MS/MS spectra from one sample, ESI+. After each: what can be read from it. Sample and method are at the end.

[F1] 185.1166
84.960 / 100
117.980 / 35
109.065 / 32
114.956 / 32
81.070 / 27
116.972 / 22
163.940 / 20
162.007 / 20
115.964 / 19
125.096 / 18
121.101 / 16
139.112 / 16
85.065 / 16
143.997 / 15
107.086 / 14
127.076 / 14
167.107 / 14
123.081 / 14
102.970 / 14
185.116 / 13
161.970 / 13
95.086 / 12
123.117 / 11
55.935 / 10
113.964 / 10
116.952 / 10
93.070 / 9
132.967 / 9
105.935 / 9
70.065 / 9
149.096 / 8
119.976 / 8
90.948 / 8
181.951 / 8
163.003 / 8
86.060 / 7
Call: Precursor loses H2O to 167.107, CH2O2 to 139.112, C2H4O2 to 125.096, CH2O2 + H2O to 121.101. Fragments with one fitting formula: 139.112 C9H15O+, 127.076 C7H11O2+, 125.096 C8H13O+, 121.101 C9H13+, 109.065 C7H9O+, 107.086 C8H11+, 85.065 C5H9O+, 81.070 C6H9+. RT = 176 s

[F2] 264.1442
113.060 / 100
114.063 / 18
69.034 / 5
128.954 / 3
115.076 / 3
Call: Ion C11H22NO6+, likely [M+NH4]+ of C11H18O6; structure open. A better scan would help confirm this. Estimated probability 0.76. RT = 175 s

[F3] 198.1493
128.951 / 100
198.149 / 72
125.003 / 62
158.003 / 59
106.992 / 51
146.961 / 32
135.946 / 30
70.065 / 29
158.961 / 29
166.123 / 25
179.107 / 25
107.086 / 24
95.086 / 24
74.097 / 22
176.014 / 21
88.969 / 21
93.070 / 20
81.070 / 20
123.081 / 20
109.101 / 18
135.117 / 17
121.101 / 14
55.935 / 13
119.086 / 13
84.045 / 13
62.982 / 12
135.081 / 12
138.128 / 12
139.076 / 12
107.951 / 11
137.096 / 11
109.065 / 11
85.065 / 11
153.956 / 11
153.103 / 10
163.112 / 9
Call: Precursor loses CH4O to 166.123, C3H9N to 139.076, C2H4O2 to 138.128, C3H9NO2 to 107.086. Ion formula probably C11H20NO2+. Another ion of the same compound would help confirm this. Some main peaks are unassigned, so the spectrum may be mixed. RT = 172 s

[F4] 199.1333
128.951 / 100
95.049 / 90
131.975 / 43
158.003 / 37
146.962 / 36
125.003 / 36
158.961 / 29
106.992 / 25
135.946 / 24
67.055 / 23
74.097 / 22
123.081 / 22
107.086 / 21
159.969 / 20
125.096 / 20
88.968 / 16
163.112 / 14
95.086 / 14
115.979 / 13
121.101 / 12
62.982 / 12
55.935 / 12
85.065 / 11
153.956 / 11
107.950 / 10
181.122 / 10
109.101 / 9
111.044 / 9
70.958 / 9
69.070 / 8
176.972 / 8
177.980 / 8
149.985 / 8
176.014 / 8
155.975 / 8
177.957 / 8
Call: Precursor loses 2 H2O to 163.112. Ion formula probably C11H19O3+. Some main peaks are unassigned, so the spectrum may be mixed. RT = 176 s

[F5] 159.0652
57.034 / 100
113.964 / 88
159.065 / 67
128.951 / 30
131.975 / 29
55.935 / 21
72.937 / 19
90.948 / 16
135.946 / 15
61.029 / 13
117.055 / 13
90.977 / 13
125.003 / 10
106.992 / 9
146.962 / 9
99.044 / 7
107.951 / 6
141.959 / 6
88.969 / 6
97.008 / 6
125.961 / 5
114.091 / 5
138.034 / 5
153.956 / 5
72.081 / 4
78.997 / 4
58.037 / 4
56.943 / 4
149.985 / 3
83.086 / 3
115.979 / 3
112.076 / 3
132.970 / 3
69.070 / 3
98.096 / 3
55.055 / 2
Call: Precursor loses C2H2O to 117.055. Peaks explained: 61.029 C2H5O2+, 57.034 C3H5O+. Ion formula C7H11O4+; adduct and structure open. Possibly formed in the source. Some main peaks are unassigned, so the spectrum may be mixed. RT = 174 s

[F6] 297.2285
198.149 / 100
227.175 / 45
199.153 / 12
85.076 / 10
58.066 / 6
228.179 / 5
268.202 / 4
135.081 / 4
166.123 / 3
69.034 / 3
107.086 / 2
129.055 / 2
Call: Fragments with one fitting formula: 85.076 C4H9N2+, 58.066 C3H8N+. Candidate ion formulas, none certain: C15H29N4O2+ 0.70. RT = 172 s

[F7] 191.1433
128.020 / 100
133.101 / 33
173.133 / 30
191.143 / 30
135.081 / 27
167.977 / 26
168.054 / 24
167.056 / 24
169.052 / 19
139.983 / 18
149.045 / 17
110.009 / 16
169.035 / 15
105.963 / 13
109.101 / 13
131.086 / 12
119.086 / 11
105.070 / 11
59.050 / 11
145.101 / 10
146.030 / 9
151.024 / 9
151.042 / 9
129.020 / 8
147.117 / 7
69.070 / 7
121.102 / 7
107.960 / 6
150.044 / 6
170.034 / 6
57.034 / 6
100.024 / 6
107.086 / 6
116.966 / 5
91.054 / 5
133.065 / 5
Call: Precursor loses H2O to 173.133, C2H6O to 145.101, C4H8 to 135.081. Ion formula probably C13H19O+. Some main peaks are unassigned, so the spectrum may be mixed. RT = 173 s

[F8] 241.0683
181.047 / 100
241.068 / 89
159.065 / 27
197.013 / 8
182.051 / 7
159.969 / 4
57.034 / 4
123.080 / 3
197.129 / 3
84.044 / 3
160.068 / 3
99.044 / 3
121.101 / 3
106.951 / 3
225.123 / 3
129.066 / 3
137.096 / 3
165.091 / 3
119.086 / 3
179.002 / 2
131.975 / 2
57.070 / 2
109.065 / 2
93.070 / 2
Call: Precursor loses C2H4O2 to 181.047. Assigned ions: 181.047 C7H10NaO4+, 159.065 C7H11O4+, 57.034 C3H5O+. [M+Na]+ of C9H14O6, probably triacetin, CC(=O)OCC(COC(C)=O)OC(C)=O. Estimated probability 0.88. RT = 175 s.
Chance of each structure for C9H14O6 [M+Na]+: triacetin, CC(=O)OCC(COC(C)=O)OC(C)=O: 0.88; none of these: 0.12

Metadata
Sample metadata: blank injection
Repository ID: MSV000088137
